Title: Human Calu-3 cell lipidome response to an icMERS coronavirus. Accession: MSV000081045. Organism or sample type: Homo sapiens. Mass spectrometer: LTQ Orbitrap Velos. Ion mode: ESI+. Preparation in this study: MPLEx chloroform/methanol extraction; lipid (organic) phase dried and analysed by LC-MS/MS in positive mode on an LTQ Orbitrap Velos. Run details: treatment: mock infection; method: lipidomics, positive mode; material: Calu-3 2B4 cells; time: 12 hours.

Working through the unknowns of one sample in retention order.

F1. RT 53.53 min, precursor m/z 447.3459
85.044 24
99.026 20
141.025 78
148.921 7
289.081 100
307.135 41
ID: Ion formula probably C28H47O4+. This scan alone may not settle the call. Much of the strong signal is not assigned to this ion.

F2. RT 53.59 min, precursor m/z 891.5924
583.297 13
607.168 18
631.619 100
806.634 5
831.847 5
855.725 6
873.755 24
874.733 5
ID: Ion formula probably C47H88O13P+. Another ion of the same compound would help confirm this. Confidence 0.66.
Fragment ions: 631.619: C46H79+

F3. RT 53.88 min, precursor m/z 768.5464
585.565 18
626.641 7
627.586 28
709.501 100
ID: Ion formula probably C41H80NNaO8P+. Class: Glycerophospholipids. This scan alone may not settle the call. Confidence 0.73.
Fragment ions: 627.586: C39H80O3P+ (loss of C2NNaO5)

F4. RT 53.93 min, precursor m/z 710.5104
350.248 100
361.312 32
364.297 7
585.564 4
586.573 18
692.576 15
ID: Ion formula probably C40H73NO7P+. This scan alone may not settle the call. Confidence 0.70.
Fragment ions: 350.248: C24H32NO+; 361.312: C24H41O2+; 364.297: C19H43NO3P+

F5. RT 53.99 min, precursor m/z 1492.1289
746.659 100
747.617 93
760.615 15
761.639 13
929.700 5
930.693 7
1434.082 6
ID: Ion formula probably C82H161N2O16P2+. Another ion of the same compound would help confirm this. Much of the strong signal is not assigned to this ion.

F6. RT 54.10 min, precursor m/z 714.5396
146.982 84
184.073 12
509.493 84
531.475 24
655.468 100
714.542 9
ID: Likely the lipid PC O-30:0 (C38H78NO7P, [M+Na]+). Confidence 0.89.
Fragment ions: 146.982: C2H5NaO4P+; 509.493: C33H65O3+; 531.475: C33H64NaO3+ (loss of C5H14NO4P); 655.468: C35H69NaO7P+ (loss of C3H9N); 714.542: C38H78NNaO7P+ precursor

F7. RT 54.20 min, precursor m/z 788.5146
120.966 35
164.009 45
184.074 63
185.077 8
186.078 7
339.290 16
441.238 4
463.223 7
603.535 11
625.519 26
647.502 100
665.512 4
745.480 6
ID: Ion formula probably C43H76NNaO8P+. Confidence 0.84.
Fragment ions: 164.009: C2H8NNaO4P+; 339.290: C21H39O3+; 441.238: C21H39NaO6P+; 647.502: C41H68NaO4+ (loss of C2H8NO4P); 745.480: C41H71NaO8P+ (loss of C2H5N)

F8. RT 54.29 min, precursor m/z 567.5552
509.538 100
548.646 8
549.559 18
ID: Likely inorganic or metal-containing ion. Confidence 0.65.

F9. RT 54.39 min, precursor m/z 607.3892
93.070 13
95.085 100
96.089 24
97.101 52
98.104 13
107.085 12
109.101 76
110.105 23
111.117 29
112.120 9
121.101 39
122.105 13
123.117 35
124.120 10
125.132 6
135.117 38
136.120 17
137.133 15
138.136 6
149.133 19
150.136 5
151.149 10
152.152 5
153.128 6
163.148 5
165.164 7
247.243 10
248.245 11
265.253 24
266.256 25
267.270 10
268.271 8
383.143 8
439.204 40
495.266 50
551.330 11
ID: Ion C38H56O4P+, likely [M+H]+ of C38H55O4P; structure open. This scan alone may not settle the call. Confidence 0.80.
Possible structures for C38H55O4P [M+H]+ (probability): CC(C)(C)c1ccc(OP(=O)(Oc2ccc(C(C)(C)C)cc2C(C)(C)C)Oc2ccc(C(C)(C)C)cc2C(C)(C)C)cc1 (in silico) (0.11); (2-tert-butylphenyl) bis(2,4-ditert-butylphenyl) phosphate, CC(C)(C)c1ccc(OP(=O)(Oc2ccccc2C(C)(C)C)Oc2ccc(C(C)(C)C)cc2C(C)(C)C)c(C(C)(C)C)c1 (0.03); not listed (0.86)
Fragment ions: 93.070: C7H9+; 95.085: C7H11+; 97.101: C7H13+; 107.085: C8H11+; 109.101: C8H13+; 111.117: C8H15+; 121.101: C9H13+; 123.117: C9H15+; 125.132: C9H17+; 135.117: C10H15+; 137.133: C10H17+; 149.133: C11H17+; 151.149: C11H19+; 153.128: C10H17O+; 163.148: C12H19+; 165.164: C12H21+; 247.243: C18H31+; 265.253: C18H33O+; 383.143: C22H24O4P+; 439.204: C26H32O4P+ (loss of C12H24); 495.266: C30H40O4P+ (loss of C8H16); 551.330: C34H48O4P+ (loss of C4H8)

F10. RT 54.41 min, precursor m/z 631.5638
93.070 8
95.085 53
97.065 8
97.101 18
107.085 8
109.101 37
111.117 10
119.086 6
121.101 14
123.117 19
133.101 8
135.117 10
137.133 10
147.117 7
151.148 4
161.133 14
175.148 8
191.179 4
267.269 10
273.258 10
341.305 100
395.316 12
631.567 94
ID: Ion C41H75O4+, likely [M+H-H2O]+ of C41H76O5; structure open. Class: Glycerolipids. Confidence 0.91.
Fragment ions: 93.070: C7H9+; 95.085: C7H11+; 97.065: C6H9O+; 97.101: C7H13+; 107.085: C8H11+; 109.101: C8H13+; 111.117: C8H15+; 119.086: C9H11+; 121.101: C9H13+; 123.117: C9H15+; 133.101: C10H13+; 135.117: C10H15+; 137.133: C10H17+; 147.117: C11H15+; 151.148: C11H19+; 161.133: C12H17+; 175.148: C13H19+; 191.179: C14H23+; 267.269: C18H35O+; 273.258: C20H33+; 341.305: C21H41O3+; 395.316: C24H43O4+; 631.567: C41H75O4+ precursor

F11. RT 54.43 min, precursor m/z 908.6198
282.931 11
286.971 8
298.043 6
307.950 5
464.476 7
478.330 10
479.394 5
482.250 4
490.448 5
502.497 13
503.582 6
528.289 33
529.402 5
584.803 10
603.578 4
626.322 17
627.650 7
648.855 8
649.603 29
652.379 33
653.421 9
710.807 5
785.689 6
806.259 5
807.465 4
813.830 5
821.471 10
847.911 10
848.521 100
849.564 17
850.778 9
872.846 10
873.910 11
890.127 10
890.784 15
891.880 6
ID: Ion formula probably C47H91NO13P+. This scan alone may not settle the call. Much of the strong signal is not assigned to this ion.

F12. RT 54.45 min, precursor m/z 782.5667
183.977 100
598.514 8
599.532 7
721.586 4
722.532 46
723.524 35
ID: Ion formula probably C44H81NO8P+. This scan alone may not settle the call. Confidence 0.69.

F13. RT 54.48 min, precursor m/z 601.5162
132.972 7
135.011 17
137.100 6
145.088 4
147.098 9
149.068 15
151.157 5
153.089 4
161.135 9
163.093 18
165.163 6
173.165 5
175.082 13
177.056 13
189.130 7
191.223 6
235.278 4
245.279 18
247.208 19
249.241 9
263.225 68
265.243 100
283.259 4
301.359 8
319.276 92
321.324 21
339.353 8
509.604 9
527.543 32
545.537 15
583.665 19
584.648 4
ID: Ion formula probably C39H69O4+. This scan alone may not settle the call. Much of the strong signal is not assigned to this ion.

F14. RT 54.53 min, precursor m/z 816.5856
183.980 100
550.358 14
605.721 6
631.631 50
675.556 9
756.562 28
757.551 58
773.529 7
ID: Likely the lipid PC O-38:5 (C46H84NO7P, [M+Na]+). Another ion of the same compound would help confirm this. Confidence 0.74.

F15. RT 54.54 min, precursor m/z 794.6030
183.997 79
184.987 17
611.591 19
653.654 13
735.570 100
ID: Tentatively the lipid PC 38:3 (C46H86NO8P, [M+H-H2O]+). Confidence 0.59.
Fragment ions: 184.987: C6H4NO4P+•; 735.570: C44H80O6P+ (loss of C2H5NO)
